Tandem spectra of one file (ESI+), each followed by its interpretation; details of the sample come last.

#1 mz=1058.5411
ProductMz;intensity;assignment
83.0496;7;C5H7O+
89.0601;7;C4H9O2+
111.0442;17;C6H7O2+
129.0546;5;C6H9O3+
155.0701;100;
156.0733;8;
173.0806;30;C8H13O4+
217.1067;23;C10H17O5+
261.1329;6;C12H21O6+
389.1800;5;
Interpretation: Tentative composition C48H84NO24+. (p = 0.53). It comes off at 5.5 min.

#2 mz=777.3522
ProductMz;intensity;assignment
83.0496;8;C5H7O+
111.0442;18;C6H7O2+
127.0753;5;C7H11O2+
129.0546;6;C6H9O3+
155.0700;100;
156.0734;9;
173.0807;50;C8H13O4+
217.1067;26;C10H17O5+
345.1537;4;
389.1800;15;
Interpretation: Tentative composition C36H57O18+. Another ion of the same compound would help confirm this. (p = 0.76). It comes off at 5.5 min.

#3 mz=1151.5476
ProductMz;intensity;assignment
111.0454;2;C6H7O2+
149.0725;1;
155.0702;11;
156.0751;2;
157.0768;1;
173.0827;4;C8H13O4+
278.7674;1;
405.3294;1;
655.3017;1;
1151.5442;100;C52H88NaO26+ precursor
Interpretation: Ion C52H88NaO26+, likely [2M+Na]+ of C26H44O13; structure open. Likely class: Carboxylic acids and derivatives. Another ion of the same compound would help confirm this. (p = 0.82). It comes off at 5.5 min.

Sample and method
Organism: Homo sapiens
Instrument: Q Exactive
Study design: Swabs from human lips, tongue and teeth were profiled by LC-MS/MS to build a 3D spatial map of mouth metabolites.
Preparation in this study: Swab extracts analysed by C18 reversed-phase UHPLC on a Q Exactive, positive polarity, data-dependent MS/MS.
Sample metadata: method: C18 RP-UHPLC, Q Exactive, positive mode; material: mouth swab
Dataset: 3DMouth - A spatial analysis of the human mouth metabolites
